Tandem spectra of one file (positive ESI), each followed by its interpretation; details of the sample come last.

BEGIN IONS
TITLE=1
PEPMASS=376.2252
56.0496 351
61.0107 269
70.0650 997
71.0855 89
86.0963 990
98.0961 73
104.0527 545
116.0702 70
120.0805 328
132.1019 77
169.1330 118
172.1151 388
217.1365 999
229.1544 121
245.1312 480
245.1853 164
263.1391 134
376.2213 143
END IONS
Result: Small ions: 132.1019 C6H14NO2+, 120.0805 C8H10N+, 116.0702 C5H10NO2+, 98.0961 C6H12N+, 86.0963 C5H12N+, 71.0855 C5H11+, 70.0650 C4H8N+, 56.0496 C3H6N+. Possible markers: 120.0805 (phenylalanine immonium), 86.0963 (leucine or isoleucine immonium), 70.0650 (proline immonium). Tentative formulas, best first: C17H34N3O4S+ (96% of fragment height). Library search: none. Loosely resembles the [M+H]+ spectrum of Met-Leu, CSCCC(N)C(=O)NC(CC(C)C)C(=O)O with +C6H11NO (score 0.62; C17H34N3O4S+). RT 4.5 min.

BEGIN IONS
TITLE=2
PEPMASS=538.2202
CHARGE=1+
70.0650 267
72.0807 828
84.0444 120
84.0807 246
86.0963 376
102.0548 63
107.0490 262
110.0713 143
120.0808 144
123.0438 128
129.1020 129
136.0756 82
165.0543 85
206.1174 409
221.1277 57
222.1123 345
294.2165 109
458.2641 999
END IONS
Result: C25H36N3O8S+; most likely C25H35N3O8S as [M+H]+. No structure assigned. A better scan would help confirm this. Estimated probability 0.89. RT 3.8 min.
Peak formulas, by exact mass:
70.0650 C4H8N+
72.0807 C4H10N+
84.0444 C4H6NO+
84.0807 C5H10N+
86.0963 C5H12N+
102.0548 C4H8NO2+
107.0490 C7H7O+
110.0713 C5H8N3+
120.0808 C8H10N+
123.0438 C7H7O2+
129.1020 C6H13N2O+
136.0756 C8H10NO+
165.0543 C9H9O3+
206.1174 C12H16NO2+
221.1277 C12H17N2O2+
222.1123 C12H16NO3+
294.2165 C16H28N3O2+
458.2641 C25H36N3O5+ loss of SO3

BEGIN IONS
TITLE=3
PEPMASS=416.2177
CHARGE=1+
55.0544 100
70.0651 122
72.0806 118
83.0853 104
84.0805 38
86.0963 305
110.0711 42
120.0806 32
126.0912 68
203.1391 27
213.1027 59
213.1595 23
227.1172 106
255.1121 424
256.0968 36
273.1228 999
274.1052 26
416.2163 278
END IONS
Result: Best ion formula, uncertain: C22H30N3O5+. Estimated probability 0.66. RT 4.2 min.
Peak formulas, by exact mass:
55.0544 C4H7+
70.0651 C4H8N+
72.0806 C4H10N+
83.0853 C6H11+
86.0963 C5H12N+
110.0711 C5H8N3+
126.0912 C7H12NO+
213.1027 C13H13N2O+
227.1172 C14H15N2O+
255.1121 C15H15N2O2+
273.1228 C15H17N2O3+
416.2163 C22H30N3O5+ (precursor)

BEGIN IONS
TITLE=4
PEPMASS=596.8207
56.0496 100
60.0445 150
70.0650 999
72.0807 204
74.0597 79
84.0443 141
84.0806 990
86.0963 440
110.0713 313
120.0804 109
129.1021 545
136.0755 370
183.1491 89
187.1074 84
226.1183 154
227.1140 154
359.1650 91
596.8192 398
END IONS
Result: Small ions: 136.0755 C8H10NO+, 129.1021 C6H13N2O+, 120.0804 C8H10N+, 110.0713 C5H8N3+, 86.0963 C5H12N+, 84.0806 C5H10N+, 84.0443 C4H6NO+, 74.0597 C3H8NO+, 72.0807 C4H10N+, 70.0650 C4H8N+, 60.0445 C2H6NO+, 56.0496 C3H6N+. Possible markers: 136.0755 (tyrosine immonium), 110.0713 (histidine immonium), 86.0963 (leucine or isoleucine immonium). No formula scored well. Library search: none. RT 3.6 min.

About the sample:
Organism: Mus musculus
Mass spectrometer: Q Exactive
Preparation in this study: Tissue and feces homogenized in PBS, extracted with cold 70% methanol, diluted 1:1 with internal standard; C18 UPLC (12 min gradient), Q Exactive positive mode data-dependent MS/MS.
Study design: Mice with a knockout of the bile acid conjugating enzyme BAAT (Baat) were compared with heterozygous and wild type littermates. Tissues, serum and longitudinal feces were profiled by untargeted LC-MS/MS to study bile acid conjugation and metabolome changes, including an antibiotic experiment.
Extract: 70% methanol
Material: feces
Genotype: heterozygous Baat knockout
Study: BAAT knockout mouse metabolome
Tags: Mouse, bile acid, BAAT
